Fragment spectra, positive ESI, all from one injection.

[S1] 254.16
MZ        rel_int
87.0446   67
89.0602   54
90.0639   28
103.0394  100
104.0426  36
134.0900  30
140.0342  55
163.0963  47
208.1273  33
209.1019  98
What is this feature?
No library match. No formula scored well. Small ions: 89.0602 C4H9O2+. Often a marker: 89.0602 (polyethylene glycol unit); isomers are possible. Eluted at 1.3 min.

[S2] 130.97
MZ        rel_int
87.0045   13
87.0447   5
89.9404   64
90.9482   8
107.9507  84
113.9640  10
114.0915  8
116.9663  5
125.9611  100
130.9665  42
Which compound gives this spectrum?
Likely inorganic or metal-containing ion. Estimated probability 0.80. Eluted at 1.3 min.

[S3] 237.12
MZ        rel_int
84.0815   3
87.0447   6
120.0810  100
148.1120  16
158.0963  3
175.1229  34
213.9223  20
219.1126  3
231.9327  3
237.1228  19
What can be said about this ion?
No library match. No formula scored well. Small ions: 87.0447 C4H7O2+. Eluted at 1.3 min.

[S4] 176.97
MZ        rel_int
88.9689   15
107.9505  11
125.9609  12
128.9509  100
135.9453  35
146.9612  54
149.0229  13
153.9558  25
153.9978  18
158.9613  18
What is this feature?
Likely inorganic or metal-containing ion. Estimated probability 0.80. Eluted at 1.3 min.

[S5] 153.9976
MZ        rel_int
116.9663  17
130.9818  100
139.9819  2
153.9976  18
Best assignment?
Likely inorganic or metal-containing ion. Estimated probability 0.80. Eluted at 1.3 min.

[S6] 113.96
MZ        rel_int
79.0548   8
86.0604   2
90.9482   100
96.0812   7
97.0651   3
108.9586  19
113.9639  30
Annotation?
Likely inorganic or metal-containing ion. A better scan would help confirm this. Estimated probability 0.76. Eluted at 1.3 min.

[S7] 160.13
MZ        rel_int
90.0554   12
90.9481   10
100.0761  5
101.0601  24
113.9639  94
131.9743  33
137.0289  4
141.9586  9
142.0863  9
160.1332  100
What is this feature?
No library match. No formula scored well. Eluted at 1.3 min.

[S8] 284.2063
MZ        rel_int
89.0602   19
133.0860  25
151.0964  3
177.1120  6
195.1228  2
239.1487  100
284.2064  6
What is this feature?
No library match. No formula scored well. Eluted at 1.3 min.

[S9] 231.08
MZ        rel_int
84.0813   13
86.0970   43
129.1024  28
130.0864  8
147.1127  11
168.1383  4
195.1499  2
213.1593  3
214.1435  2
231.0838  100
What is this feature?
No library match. No formula scored well. Small ions: 130.0864 C6H12NO2+, 129.1024 C6H13N2O+, 86.0970 C5H12N+, 84.0813 C5H10N+. Often a marker: 86.0970 (leucine or isoleucine immonium), 84.0813 (lysine or pipecolate immonium); isomers are possible. Eluted at 1.3 min.

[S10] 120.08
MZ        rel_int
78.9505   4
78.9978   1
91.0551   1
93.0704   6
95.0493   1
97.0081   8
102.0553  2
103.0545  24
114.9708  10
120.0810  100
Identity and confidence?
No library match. No formula scored well. Small ions: 103.0545 C8H7+, 93.0704 C7H9+, 91.0551 C7H7+. Eluted at 1.4 min.

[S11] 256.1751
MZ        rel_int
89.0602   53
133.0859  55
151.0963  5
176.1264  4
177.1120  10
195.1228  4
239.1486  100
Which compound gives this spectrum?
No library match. No formula scored well. Eluted at 1.4 min.

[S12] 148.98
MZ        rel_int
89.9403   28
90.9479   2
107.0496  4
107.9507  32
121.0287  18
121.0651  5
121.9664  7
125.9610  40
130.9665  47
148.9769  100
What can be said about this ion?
Likely inorganic or metal-containing ion. Estimated probability 0.80. Eluted at 1.4 min.

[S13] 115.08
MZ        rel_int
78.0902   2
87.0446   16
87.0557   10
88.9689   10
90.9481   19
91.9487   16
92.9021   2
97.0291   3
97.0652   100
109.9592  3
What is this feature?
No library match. No formula scored well. Eluted at 1.4 min.

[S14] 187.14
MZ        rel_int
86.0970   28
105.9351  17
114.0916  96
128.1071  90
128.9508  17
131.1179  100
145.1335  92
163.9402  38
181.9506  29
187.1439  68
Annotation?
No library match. No formula scored well. Eluted at 1.4 min.

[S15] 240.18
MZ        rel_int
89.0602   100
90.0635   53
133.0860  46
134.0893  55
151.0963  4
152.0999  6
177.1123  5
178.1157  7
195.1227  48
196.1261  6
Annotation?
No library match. No formula scored well. Eluted at 1.4 min.

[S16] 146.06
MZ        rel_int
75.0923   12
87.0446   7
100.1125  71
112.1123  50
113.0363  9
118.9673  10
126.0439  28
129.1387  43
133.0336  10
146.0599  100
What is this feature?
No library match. No formula scored well. Eluted at 1.5 min.

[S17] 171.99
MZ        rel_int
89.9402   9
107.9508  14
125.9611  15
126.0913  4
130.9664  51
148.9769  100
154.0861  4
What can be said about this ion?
Likely inorganic or metal-containing ion. Estimated probability 0.80. Eluted at 1.5 min.

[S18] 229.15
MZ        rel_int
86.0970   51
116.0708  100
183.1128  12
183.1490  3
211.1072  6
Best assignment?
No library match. No formula scored well. Small ions: 86.0970 C5H12N+. Often a marker: 86.0970 (leucine or isoleucine immonium); isomers are possible. Eluted at 1.5 min.

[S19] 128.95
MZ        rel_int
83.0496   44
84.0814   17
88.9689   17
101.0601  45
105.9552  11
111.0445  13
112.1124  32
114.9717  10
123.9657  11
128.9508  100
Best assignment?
Likely inorganic or metal-containing ion. A better scan would help confirm this. Estimated probability 0.78. Eluted at 1.5 min.

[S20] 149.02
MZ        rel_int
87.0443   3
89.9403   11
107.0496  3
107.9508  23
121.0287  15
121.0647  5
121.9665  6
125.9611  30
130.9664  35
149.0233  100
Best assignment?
Likely inorganic or metal-containing ion. Estimated probability 0.80. Eluted at 1.5 min.

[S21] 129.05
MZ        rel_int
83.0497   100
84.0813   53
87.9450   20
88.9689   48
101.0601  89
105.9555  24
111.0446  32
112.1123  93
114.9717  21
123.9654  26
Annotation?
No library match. No formula scored well. Eluted at 1.5 min.

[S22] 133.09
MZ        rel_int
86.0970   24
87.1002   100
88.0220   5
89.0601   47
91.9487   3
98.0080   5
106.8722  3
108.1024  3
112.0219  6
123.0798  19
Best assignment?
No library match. No formula scored well. Eluted at 1.5 min.

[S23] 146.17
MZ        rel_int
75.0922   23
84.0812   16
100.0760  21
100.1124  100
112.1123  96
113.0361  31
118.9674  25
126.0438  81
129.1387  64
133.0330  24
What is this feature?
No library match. No formula scored well. Eluted at 1.5 min.

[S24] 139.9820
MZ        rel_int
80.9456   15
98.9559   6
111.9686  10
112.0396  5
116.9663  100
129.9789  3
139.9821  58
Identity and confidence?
Likely inorganic or metal-containing ion. Estimated probability 0.80. Eluted at 1.5 min.

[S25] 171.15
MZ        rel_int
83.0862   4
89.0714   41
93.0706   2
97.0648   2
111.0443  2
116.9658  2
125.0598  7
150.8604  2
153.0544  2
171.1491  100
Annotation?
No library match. No formula scored well. Small ions: 97.0648 C6H9O+, 89.0714 C3H9N2O+, 83.0862 C6H11+. Eluted at 1.6 min.

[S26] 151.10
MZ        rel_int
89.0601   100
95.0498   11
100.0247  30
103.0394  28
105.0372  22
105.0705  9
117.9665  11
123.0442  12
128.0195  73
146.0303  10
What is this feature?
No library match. No formula scored well. Small ions: 105.0705 C8H9+, 95.0498 C6H7O+. Eluted at 1.6 min.

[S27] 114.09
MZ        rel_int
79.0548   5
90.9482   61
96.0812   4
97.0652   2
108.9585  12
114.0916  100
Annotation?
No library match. No formula scored well. Small ions: 96.0812 C6H10N+. Eluted at 1.6 min.

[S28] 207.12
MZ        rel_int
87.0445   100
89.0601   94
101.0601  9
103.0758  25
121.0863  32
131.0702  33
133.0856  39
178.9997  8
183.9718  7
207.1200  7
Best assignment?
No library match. No formula scored well. Eluted at 1.6 min.

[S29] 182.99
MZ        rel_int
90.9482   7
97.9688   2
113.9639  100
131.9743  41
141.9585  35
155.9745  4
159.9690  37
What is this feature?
Likely inorganic or metal-containing ion. Estimated probability 0.80. Eluted at 1.6 min.

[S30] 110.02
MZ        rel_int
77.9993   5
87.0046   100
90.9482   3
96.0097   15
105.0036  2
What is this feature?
Likely magnesium adduct ion: MgC2H4N3O+. Estimated probability 0.92. Eluted at 1.6 min.

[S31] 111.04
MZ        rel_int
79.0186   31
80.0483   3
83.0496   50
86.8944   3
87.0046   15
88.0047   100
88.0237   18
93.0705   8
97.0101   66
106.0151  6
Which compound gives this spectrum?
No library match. No formula scored well. Eluted at 1.6 min.

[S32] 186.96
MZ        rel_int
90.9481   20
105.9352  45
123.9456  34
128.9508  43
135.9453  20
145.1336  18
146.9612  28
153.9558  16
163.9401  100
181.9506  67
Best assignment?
Likely inorganic or metal-containing ion. Estimated probability 0.80. Eluted at 1.6 min.

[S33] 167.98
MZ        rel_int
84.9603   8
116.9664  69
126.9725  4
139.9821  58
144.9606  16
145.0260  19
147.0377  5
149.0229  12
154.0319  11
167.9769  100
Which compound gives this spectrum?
Likely inorganic or metal-containing ion. Estimated probability 0.80. Eluted at 1.6 min.

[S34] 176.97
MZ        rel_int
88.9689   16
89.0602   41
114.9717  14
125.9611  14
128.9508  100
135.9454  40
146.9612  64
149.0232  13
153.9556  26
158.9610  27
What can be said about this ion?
Likely inorganic or metal-containing ion. Estimated probability 0.80. Eluted at 1.7 min.

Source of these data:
Organism or sample type: Homo sapiens
Instrument: Q Exactive
Run details: material: feces; method: Q Exactive
Title: AMG SeedGrant
